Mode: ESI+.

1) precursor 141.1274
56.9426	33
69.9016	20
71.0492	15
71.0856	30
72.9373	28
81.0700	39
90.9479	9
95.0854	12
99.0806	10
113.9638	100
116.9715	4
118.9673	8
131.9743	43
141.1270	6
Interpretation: Ion C9H17O+, likely [M+H]+ of C9H16O; structure open. Some main peaks are unassigned, so the spectrum may be mixed.

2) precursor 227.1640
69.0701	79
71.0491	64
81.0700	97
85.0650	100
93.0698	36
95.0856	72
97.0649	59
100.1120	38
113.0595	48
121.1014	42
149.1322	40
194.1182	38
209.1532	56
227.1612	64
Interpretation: Neutral losses: H2O to 209.1532. Fragments with one fitting formula: 149.1322 C11H17+, 121.1014 C9H13+, 113.0595 C6H9O2+, 97.0649 C6H9O+, 95.0856 C7H11+, 93.0698 C7H9+, 85.0650 C5H9O+, 81.0700 C6H9+, 71.0491 C4H7O+, 69.0701 C5H9+.

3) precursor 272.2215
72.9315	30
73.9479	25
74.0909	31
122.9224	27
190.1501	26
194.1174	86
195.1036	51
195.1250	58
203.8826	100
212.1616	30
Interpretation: Best ion formula, uncertain: C15H30NO3+. Some main peaks are unassigned, so the spectrum may be mixed.

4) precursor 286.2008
52.9215	4
60.0809	5	C3H10N+
70.0572	35
84.9644	5
85.0284	100	C4H5O2+
128.0538	4
133.8334	4
139.0051	15
174.8634	5
174.9608	6
194.1177	18
194.1536	5	C12H20NO+ (loss of C3H8O3)
196.0906	6
286.2001	24	precursor
Interpretation: Best ion formula, uncertain: C15H28NO4+.

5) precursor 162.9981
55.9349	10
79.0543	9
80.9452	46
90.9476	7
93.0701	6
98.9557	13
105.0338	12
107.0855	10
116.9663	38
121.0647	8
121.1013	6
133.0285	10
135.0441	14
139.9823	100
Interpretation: No annotation.

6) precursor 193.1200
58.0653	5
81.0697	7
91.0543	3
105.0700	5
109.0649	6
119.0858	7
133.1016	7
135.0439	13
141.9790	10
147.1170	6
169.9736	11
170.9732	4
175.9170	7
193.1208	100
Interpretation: Fragments with one fitting formula: 119.0858 C9H11+, 81.0697 C6H9+, 58.0653 C3H8N+.

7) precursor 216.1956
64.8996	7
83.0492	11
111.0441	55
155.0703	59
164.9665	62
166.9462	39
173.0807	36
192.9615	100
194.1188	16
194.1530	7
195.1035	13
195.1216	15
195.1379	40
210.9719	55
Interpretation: Best ion formula, uncertain: C12H26NO2+. Some main peaks are unassigned, so the spectrum may be mixed.

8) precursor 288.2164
55.9173	15
93.0516	17
162.8443	14
194.1178	22
195.1380	100	C12H19O2+ (loss of C3H11NO2)
196.0914	23
Interpretation: Best ion formula, uncertain: C15H30NO4+.

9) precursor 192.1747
62.0437	1
67.9791	1
69.9601	1
90.0663	1
91.0540	1	C7H7+
107.0732	6	C7H9N+•
120.0803	1	C8H10N+ (loss of C5H12)
167.9764	1
168.9773	1
169.9746	1
175.9161	1
192.1747	100	precursor
Interpretation: Best ion formula, uncertain: C13H22N+. Class: Pyridines and derivatives.

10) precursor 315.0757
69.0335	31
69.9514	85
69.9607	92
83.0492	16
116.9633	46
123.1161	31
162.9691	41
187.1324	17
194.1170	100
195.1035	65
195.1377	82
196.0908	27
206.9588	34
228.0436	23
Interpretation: Fragments with one fitting formula: 83.0492 C5H7O+, 69.0335 C4H5O+.

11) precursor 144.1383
52.9140	3
57.0703	35	C4H9+ (loss of C4H9NO)
58.0021	2
61.0105	3
74.0602	21	C3H8NO+ (loss of C5H10)
88.0758	78	C4H10NO+ (loss of C4H8)
94.0222	3
102.0914	21	C5H12NO+ (loss of C3H6)
105.9089	3
116.9719	11
117.9797	2
121.9664	30
144.1386	100	precursor
Interpretation: Ion C8H18NO+, likely [M+H]+ of C8H17NO; structure open.

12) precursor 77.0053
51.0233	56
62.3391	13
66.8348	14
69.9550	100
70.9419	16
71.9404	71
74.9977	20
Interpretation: Likely inorganic or metal-containing ion.

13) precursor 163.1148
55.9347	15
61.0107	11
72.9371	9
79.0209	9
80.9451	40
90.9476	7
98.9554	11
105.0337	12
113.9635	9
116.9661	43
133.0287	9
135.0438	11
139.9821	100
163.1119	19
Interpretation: Best ion formula, uncertain: C8H19OS+. The call may need more than this one scan. Some main peaks are unassigned, so the spectrum may be mixed.

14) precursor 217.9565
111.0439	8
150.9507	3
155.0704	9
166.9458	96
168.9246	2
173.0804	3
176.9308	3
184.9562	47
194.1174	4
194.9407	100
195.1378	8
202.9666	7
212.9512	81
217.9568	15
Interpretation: Likely inorganic or metal-containing ion.

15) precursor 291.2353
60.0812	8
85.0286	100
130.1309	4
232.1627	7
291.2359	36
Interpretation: Fragments with one fitting formula: 85.0286 C4H5O2+, 60.0812 C3H10N+. Often a marker: 85.0286 (the acylcarnitine marker); isomers are possible.
